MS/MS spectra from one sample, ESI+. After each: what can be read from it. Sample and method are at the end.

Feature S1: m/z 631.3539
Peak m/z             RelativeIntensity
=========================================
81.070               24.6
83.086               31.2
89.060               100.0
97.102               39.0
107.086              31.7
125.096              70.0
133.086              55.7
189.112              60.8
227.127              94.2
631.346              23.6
Tentative formulas, best first: C28H55O15+ 0.87. If right, neutral C28H54O15, [M+H]+. If C28H55O15+: assigned ions: 227.127 C12H19O4+, 189.112 C9H17O4+, 107.086 C8H11+, 97.102 C7H13+, 89.060 C4H9O2+, 83.086 C6H11+, 81.070 C6H9+. Observed at 4.8 min.

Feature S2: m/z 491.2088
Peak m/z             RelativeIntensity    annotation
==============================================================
89.060               7.2                  C4H9O2+
101.060              4.8                  C5H9O2+
111.044              8.2                  C6H7O2+
155.070              26.8                 C8H11O3+
173.081              100.0                C8H13O4+
174.084              10.1
217.107              8.3                  C10H17O5+
345.154              26.3                 C16H25O8+
346.157              4.8
429.283              5.2
Ion C22H35O12+, likely [M+H]+ of C22H34O12; structure open. Class: Carboxylic acids and derivatives. Observed at 3.7 min.
Candidates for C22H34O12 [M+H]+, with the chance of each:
O=C(O)CCCCC(=O)OCCOC(=O)CCCCC(=O)OCCOC(=O)CCCCC(=O)O (in silico): 19%
something else: 81%

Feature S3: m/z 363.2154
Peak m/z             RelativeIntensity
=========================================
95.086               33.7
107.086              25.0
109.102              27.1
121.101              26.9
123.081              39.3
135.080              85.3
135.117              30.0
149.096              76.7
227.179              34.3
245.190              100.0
Fragments with one fitting formula: 135.117 C10H15+, 121.101 C9H13+, 109.102 C8H13+, 107.086 C8H11+, 95.086 C7H11+. Tentative formulas, best first: C21H31O5+ 0.45. Observed at 4.5 min.

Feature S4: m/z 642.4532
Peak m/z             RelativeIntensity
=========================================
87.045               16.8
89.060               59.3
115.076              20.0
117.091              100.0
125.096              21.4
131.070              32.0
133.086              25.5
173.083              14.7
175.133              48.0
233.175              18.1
Fragments with one fitting formula: 131.070 C6H11O3+, 117.091 C6H13O2+, 115.076 C6H11O2+, 89.060 C4H9O2+, 87.045 C4H7O2+. Observed at 4.6 min.

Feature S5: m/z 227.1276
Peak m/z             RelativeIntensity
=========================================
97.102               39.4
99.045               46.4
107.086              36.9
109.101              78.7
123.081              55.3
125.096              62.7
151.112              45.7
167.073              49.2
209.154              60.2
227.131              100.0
Fragments with one fitting formula: 109.101 C8H13+, 107.086 C8H11+, 99.045 C5H7O2+, 97.102 C7H13+. Observed at 3.8 min.

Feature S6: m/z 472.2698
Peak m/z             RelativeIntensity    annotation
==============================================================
89.060               15.1
91.055               100.0                C7H7+
92.058               8.5
95.086               5.1                  C7H11+
111.117              51.3                 C8H15+
112.120              5.3
133.086              7.2
195.123              7.7                  C8H19O5+
199.169              15.8                 C12H23O2+
377.326              17.4
[M+NH4]+ of C27H34O6; a weak lead is CC(C)C(=O)OCC(C)(C)C(OC(=O)c1ccccc1C(=O)OCc1ccccc1)C(C)C or something close to it. Observed at 5.7 min.
Candidates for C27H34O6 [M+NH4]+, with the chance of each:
CC(C)C(=O)OCC(C)(C)C(OC(=O)c1ccccc1C(=O)OCc1ccccc1)C(C)C: 51%
CCC(OC(=O)c1ccccc1C(=O)OCc1ccccc1)C(C)C(C)(C)OC(=O)C(C)C: 3%
something else: 46%

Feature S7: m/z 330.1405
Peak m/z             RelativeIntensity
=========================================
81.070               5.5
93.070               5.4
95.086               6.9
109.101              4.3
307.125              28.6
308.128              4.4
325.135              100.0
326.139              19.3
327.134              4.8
Fragments with one fitting formula: 95.086 C7H11+, 93.070 C7H9+, 81.070 C6H9+. Observed at 4.6 min.

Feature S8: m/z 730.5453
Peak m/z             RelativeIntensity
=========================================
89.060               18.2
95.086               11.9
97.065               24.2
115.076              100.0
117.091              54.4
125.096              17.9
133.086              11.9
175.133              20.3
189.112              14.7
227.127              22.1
Tentative formulas, best first: C40H76NO10+ 0.81. If C40H76NO10+: fragments: 227.127 C12H19O4+, 189.112 C9H17O4+, 175.133 C9H19O3+, 117.091 C6H13O2+, 115.076 C6H11O2+, 97.065 C6H9O+, 95.086 C7H11+. Observed at 5.1 min.

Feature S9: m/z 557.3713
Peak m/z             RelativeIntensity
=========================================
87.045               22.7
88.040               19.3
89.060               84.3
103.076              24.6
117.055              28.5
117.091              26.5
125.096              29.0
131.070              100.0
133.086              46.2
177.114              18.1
Fragments with one fitting formula: 131.070 C6H11O3+, 117.091 C6H13O2+, 117.055 C5H9O3+, 103.076 C5H11O2+, 89.060 C4H9O2+, 88.040 C3H6NO2+, 87.045 C4H7O2+. Observed at 4.1 min.

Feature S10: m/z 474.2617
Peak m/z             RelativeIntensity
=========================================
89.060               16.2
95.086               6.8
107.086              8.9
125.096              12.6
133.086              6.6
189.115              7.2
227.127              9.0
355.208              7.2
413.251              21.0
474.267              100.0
Fragments with one fitting formula: 107.086 C8H11+, 95.086 C7H11+, 89.060 C4H9O2+. Observed at 4.1 min.

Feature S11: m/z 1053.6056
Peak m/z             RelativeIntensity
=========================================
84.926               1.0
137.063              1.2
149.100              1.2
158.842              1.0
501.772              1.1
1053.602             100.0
Best ion formula, uncertain: C46H94NaO24+. Another ion of the same compound would help confirm this. Observed at 3.0 min.

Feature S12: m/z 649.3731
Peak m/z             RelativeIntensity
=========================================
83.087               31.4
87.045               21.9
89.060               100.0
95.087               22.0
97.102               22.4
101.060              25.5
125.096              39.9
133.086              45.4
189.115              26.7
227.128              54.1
Fragments with one fitting formula: 101.060 C5H9O2+, 97.102 C7H13+, 89.060 C4H9O2+, 87.045 C4H7O2+. Observed at 4.5 min.

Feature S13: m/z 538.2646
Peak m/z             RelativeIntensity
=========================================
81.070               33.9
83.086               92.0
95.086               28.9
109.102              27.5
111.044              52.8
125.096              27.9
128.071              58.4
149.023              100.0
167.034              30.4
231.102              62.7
Tentative formulas, best first: C27H40NO10+ 0.82. If C27H40NO10+: fragment formulas: 231.102 C14H15O3+, 167.034 C8H7O4+, 149.023 C8H5O3+, 111.044 C6H7O2+, 109.102 C8H13+, 95.086 C7H11+, 83.086 C6H11+, 81.070 C6H9+. Observed at 5.0 min.

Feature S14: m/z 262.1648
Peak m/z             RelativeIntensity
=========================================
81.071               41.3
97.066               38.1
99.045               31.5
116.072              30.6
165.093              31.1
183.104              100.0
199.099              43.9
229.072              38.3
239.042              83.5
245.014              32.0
Best ion formula, uncertain: C12H24NO5+. Observed at 0.8 min.

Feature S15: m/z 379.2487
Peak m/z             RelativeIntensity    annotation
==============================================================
81.070               49.6                 C6H9+
93.070               49.5                 C7H9+
95.086               46.8                 C7H11+
107.086              48.1                 C8H11+
121.102              39.5                 C9H13+
125.096              54.2
133.101              40.6
159.117              44.9                 C12H15+
209.117              100.0                C12H17O3+
379.252              44.7                 C22H35O5+ (precursor)
Ion C22H35O5+, likely [M+H]+ of C22H34O5; structure open. Observed at 4.3 min.

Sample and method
Source: Homo sapiens
Mass spectrometer: Q Exactive
Preparation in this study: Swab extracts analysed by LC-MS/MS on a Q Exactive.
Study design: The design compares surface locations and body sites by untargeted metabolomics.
This injection: material: skin swab
Project: MS Human habitat Group 3
Keywords: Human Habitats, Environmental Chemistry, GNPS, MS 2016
